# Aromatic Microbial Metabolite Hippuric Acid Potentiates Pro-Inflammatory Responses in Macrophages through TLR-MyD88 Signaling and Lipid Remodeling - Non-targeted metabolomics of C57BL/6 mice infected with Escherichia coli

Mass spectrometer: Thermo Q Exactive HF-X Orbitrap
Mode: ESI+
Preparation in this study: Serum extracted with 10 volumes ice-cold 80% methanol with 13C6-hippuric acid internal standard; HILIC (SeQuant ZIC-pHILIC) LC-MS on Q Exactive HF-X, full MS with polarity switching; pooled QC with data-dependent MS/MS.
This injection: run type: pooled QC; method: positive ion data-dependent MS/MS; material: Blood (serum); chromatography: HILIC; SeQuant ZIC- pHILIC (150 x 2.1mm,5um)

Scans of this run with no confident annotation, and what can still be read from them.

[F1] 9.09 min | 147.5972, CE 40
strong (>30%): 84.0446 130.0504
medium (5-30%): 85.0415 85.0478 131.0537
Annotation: Unassigned. The spectrum may be mixed.

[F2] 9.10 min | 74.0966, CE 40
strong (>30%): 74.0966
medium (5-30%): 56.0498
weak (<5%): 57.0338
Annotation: Ion formula C4H12N+; adduct and structure open. Possibly formed in the source.

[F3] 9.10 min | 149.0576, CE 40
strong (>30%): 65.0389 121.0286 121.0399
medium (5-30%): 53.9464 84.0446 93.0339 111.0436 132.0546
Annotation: Fragments with one fitting formula: 93.0339 C6H5O+, 84.0446 C4H6NO+, 65.0389 C5H5+. Possible markers: 84.0446 (glutamate or glutamine fragment). The spectrum may be mixed.

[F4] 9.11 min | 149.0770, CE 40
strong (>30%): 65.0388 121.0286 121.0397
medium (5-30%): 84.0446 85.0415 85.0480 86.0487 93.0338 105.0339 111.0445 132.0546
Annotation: Unknown. The spectrum may be mixed.

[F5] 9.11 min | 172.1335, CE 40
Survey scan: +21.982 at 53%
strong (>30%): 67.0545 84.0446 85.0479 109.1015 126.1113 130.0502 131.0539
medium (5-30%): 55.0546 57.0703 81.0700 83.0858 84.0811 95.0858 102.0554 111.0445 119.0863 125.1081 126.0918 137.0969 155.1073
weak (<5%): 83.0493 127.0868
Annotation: Likely formula C9H17NO2 ([M+H]+, ion C9H18NO2+). Confidence 0.73.
Annotated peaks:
55.0546 C4H7+
57.0703 C4H9+
67.0545 C5H7+
81.0700 C6H9+ (loss of C3H9NO2)
83.0493 C5H7O+ (loss of C4H11NO)
83.0858 C6H11+ (loss of C3H7NO2)
84.0446 C4H6NO+ (loss of C5H12O)
84.0811 C5H10N+ (loss of C4H8O2)
95.0858 C7H11+ (loss of C2H7NO2)
102.0554 C4H8NO2+ (loss of C5H10)
109.1015 C8H13+ (loss of CH5NO2)
119.0863 C9H11+ (loss of 2 H2O + NH3)
126.0918 C7H12NO+ (loss of C2H6O)
137.0969 C9H13O+ (loss of H2O + NH3)
155.1073 C9H15O2+ (loss of NH3)

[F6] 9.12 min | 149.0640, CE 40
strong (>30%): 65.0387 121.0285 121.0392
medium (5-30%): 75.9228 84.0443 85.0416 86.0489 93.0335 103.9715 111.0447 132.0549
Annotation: Best ion formula, uncertain: C5H10NO4+. What was isolated is the M+1 isotope of that ion. The spectrum may be mixed.

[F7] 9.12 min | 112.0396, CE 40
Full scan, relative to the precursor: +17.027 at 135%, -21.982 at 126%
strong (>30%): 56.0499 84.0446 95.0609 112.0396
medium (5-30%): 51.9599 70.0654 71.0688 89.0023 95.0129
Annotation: Precursor loses NH3 to 95.0129, CO to 84.0446. Fragments with one fitting formula: 95.0129 C5H3O2+, 84.0446 C4H6NO+, 56.0499 C3H6N+. Possible markers: 84.0446 (glutamate or glutamine fragment).

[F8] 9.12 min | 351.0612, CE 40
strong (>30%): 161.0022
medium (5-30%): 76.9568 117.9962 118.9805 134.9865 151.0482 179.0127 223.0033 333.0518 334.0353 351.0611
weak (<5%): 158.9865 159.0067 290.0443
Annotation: Best ion formula, uncertain: C16H13F2N2O3S+. Confidence 0.58.
Annotated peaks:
117.9962 C3H4NO2S+
118.9805 C3H3O3S+
134.9865 C2H3N2O3S+
158.9865 C4H3N2O3S+
161.0022 C4H5N2O3S+
223.0033 C11H5F2OS+
290.0443 C15H10F2NOS+ (loss of CH3NO2)
333.0518 C16H11F2N2O2S+ (loss of H2O)
334.0353 C16H10F2NO3S+ (loss of NH3)
351.0611 precursor
